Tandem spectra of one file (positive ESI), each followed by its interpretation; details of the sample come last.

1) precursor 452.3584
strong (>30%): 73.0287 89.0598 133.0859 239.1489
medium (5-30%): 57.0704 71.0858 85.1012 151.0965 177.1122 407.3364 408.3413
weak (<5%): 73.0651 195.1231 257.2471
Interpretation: Likely formula C23H46O7 ([M+NH4]+, ion C23H50NO7+). Likely class: Carboxylic acids and derivatives. Elutes at 338 s.
Peak formulas, by exact mass: 57.0704 = C4H9+ | 71.0858 = C5H11+ | 73.0287 = C3H5O2+ | 73.0651 = C4H9O+ | 85.1012 = C6H13+ | 89.0598 = C4H9O2+ | 133.0859 = C6H13O3+ | 151.0965 = C6H15O4+ | 177.1122 = C8H17O4+ | 195.1231 = C8H19O5+ | 239.1489 = C10H23O6+ | 257.2471 = C16H33O2+ (loss of C7H17NO5) | 407.3364 = C22H47O6+ (loss of CH3NO)
Possible structures for C23H46O7 [M+NH4]+ (probability): CCCCCCCCCCCCOCCOCCOCCOCCOCCOC=O (in silico) 9% | C=CCCCCCCCCCOCCOCCOCCOCCOCCOCCO 7% | none of these 84%

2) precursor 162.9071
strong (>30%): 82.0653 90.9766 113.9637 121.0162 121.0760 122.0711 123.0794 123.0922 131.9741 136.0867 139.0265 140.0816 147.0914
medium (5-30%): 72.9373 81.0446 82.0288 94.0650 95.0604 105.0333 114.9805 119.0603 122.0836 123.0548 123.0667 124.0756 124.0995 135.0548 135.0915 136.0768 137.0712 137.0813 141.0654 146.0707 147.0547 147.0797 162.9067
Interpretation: Not annotated. Elutes at 336 s.

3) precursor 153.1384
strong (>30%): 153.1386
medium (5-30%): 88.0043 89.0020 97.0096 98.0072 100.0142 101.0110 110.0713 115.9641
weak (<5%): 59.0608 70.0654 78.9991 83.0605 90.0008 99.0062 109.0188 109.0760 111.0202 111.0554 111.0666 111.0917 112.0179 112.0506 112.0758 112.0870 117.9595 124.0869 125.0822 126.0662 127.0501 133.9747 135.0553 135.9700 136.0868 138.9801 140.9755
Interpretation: Ion formula probably C9H17N2+. The call may need more than this one scan. Elutes at 334 s.

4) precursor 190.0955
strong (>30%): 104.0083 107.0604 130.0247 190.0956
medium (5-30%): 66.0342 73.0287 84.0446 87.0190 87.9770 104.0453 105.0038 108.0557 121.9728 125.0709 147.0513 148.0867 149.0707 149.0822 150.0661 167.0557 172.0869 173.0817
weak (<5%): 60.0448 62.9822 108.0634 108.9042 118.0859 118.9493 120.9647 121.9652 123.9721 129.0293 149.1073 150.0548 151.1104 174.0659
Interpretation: Fragments with one fitting formula: 148.0867 C8H10N3+, 118.0859 C5H12NO2+, 107.0604 C6H7N2+, 84.0446 C4H6NO+, 66.0342 C4H4N+, 60.0448 C2H6NO+. Often a marker: 84.0446 (glutamate or glutamine fragment); isomers are possible. Elutes at 333 s.

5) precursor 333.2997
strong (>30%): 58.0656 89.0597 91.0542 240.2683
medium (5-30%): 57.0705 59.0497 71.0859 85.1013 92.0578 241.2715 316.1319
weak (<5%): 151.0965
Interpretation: Tentatively 2-[2-(2-tridecoxyethoxy)ethoxy]ethanol, CCCCCCCCCCCCCOCCOCCOCCO or a related isomer (C19H40O4, [M+H]+). Likely class: Organooxygen compounds. Elutes at 338 s.
Peak formulas, by exact mass: 57.0705 = C4H9+ | 59.0497 = C3H7O+ | 71.0859 = C5H11+ | 85.1013 = C6H13+ | 91.0542 = C7H7+ | 151.0965 = C6H15O4+ (loss of C13H26)
Possible structures for C19H40O4 [M+H]+ (probability): 2-[2-(2-tridecoxyethoxy)ethoxy]ethanol, CCCCCCCCCCCCCOCCOCCOCCO 52% | 2-[2-[2-(11-methyldodecoxy)ethoxy]ethoxy]ethanol, CC(C)CCCCCCCCCCOCCOCCOCCO 6% | none of these 42%

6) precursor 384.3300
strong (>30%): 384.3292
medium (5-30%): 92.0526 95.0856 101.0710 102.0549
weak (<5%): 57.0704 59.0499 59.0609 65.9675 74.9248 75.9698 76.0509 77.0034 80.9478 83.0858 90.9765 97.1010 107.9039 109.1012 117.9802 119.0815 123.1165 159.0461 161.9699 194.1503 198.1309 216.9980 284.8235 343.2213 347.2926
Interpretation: Fragments with one fitting formula: 123.1165 C9H15+, 119.0815 C4H11N2O2+, 109.1012 C8H13+, 102.0549 C4H8NO2+, 101.0710 C4H9N2O+, 97.1010 C7H13+, 95.0856 C7H11+, 83.0858 C6H11+, 59.0609 C2H7N2+, 59.0499 C3H7O+, 57.0704 C4H9+. Elutes at 335 s.

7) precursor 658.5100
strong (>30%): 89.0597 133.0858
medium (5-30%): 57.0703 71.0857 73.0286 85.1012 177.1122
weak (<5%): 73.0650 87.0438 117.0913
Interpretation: Tentatively C13-Alcohol-10-ethoxylate, CCCCCCCCCCCCCOCCOCCOCCOCCOCCOCCOCCOCCOCCOCCO or a related isomer (C33H68O11, [M+NH4]+). Likely class: Organooxygen compounds. Elutes at 334 s.
Peak formulas, by exact mass: 57.0703 = C4H9+ | 71.0857 = C5H11+ | 73.0286 = C3H5O2+ | 73.0650 = C4H9O+ | 85.1012 = C6H13+ | 87.0438 = C4H7O2+ | 89.0597 = C4H9O2+ | 117.0913 = C6H13O2+ | 133.0858 = C6H13O3+ | 177.1122 = C8H17O4+
Possible structures for C33H68O11 [M+NH4]+ (probability): C13-Alcohol-10-ethoxylate, CCCCCCCCCCCCCOCCOCCOCCOCCOCCOCCOCCOCCOCCOCCO 38% | CC(C)CCCCCCCCCCOCCOCCOCCOCCOCCOCCOCCOCCOCCOCCO 4% | none of these 58%

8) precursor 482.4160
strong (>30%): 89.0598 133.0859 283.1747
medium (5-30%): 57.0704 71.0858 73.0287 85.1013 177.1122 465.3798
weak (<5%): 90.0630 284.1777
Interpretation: Fragments with one fitting formula: 89.0598 C4H9O2+, 85.1013 C6H13+, 73.0287 C3H5O2+, 71.0858 C5H11+, 57.0704 C4H9+. Often a marker: 89.0598 (polyethylene glycol unit); isomers are possible. Elutes at 333 s.

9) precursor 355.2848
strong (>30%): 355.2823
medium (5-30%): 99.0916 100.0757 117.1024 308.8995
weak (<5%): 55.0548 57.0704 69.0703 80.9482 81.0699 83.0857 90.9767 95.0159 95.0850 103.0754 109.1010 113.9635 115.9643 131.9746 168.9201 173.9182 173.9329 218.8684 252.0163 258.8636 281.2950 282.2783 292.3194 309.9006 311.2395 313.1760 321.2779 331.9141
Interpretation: Ion formula probably C21H39O4+. A better scan would help confirm this. Elutes at 333 s.

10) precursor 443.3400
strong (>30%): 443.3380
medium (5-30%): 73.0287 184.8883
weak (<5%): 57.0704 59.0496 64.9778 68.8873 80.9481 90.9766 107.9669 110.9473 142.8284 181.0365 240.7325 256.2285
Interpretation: Fragments with one fitting formula: 73.0287 C3H5O2+, 59.0496 C3H7O+, 57.0704 C4H9+. Elutes at 334 s.

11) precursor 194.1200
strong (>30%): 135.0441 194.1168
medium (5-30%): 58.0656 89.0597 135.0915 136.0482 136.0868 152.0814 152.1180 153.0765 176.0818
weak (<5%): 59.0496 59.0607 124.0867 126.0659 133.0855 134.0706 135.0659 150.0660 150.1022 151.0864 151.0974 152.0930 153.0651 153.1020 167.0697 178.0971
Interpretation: Likely formula C11H15NO2 ([M+H]+, ion C11H16NO2+). Elutes at 333 s.
Peak formulas, by exact mass: 58.0656 = C3H8N+ (loss of C8H8O2) | 59.0496 = C3H7O+ (loss of C8H9NO) | 135.0441 = C8H7O2+ (loss of C3H9N) | 194.1168 = C11H16NO2+ precursor

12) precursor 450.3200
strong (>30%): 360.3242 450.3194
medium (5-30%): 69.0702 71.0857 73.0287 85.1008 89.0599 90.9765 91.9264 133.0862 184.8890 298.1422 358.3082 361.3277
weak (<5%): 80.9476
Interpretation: Ion formula probably C24H45NNaO5+. Elutes at 332 s.
Peak formulas, by exact mass: 69.0702 = C5H9+ | 71.0857 = C5H11+ | 73.0287 = C3H5O2+ | 85.1008 = C6H13+ | 358.3082 = C22H41NNaO+ (loss of C2H4O4) | 450.3194 = C24H45NNaO5+ precursor

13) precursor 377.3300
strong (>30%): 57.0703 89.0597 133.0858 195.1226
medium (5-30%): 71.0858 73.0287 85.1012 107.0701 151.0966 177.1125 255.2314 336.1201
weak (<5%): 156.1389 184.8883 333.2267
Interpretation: Fragments with one fitting formula: 107.0701 C4H11O3+, 89.0597 C4H9O2+, 85.1012 C6H13+, 73.0287 C3H5O2+, 71.0858 C5H11+, 57.0703 C4H9+. Often a marker: 89.0597 (polyethylene glycol unit); isomers are possible. Elutes at 334 s.

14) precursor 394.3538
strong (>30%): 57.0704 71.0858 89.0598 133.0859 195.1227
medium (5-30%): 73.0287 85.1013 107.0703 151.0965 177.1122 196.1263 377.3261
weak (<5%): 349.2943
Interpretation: Likely formula C21H44O5 ([M+NH4]+, ion C21H48NO5+). Likely class: Organooxygen compounds. Elutes at 332 s.
Peak formulas, by exact mass: 57.0704 = C4H9+ | 71.0858 = C5H11+ | 73.0287 = C3H5O2+ | 85.1013 = C6H13+ | 107.0703 = C4H11O3+ | 151.0965 = C6H15O4+ | 195.1227 = C8H19O5+ (loss of C13H29N) | 349.2943 = C19H41O5+ (loss of C2H7N) | 377.3261 = C21H45O5+ (loss of NH3)
Possible structures for C21H44O5 [M+NH4]+ (probability): 2-[2-[2-(2-tridecoxyethoxy)ethoxy]ethoxy]ethanol, CCCCCCCCCCCCCOCCOCCOCCOCCO 30% | none of these 70%

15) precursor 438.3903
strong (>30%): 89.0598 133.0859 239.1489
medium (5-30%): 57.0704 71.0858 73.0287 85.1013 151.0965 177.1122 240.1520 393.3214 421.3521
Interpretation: Fragments with one fitting formula: 89.0598 C4H9O2+, 85.1013 C6H13+, 73.0287 C3H5O2+, 71.0858 C5H11+, 57.0704 C4H9+. Often a marker: 89.0598 (polyethylene glycol unit); isomers are possible. Elutes at 332 s.

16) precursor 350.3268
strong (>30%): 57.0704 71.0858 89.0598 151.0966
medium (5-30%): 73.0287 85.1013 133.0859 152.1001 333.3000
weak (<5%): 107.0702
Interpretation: Tentatively 2-[2-(2-tridecoxyethoxy)ethoxy]ethanol, CCCCCCCCCCCCCOCCOCCOCCO or a related isomer (C19H40O4, [M+NH4]+). Likely class: Organooxygen compounds. Elutes at 332 s.
Peak formulas, by exact mass: 57.0704 = C4H9+ | 71.0858 = C5H11+ | 73.0287 = C3H5O2+ | 85.1013 = C6H13+ | 107.0702 = C4H11O3+ | 151.0966 = C6H15O4+ (loss of C13H29N) | 333.3000 = C19H41O4+ (loss of NH3)
Possible structures for C19H40O4 [M+NH4]+ (probability): 2-[2-(2-tridecoxyethoxy)ethoxy]ethanol, CCCCCCCCCCCCCOCCOCCOCCO 59% | 2-[2-[2-(11-methyldodecoxy)ethoxy]ethoxy]ethanol, CC(C)CCCCCCCCCCOCCOCCOCCO 7% | none of these 34%

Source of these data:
Instrument: Q Exactive
Preparation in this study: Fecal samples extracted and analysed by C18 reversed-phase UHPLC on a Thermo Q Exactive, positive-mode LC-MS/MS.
Run type: standard
Material: standard mix
Title: ONR MouseStudy
Keywords: Sleep Disruption
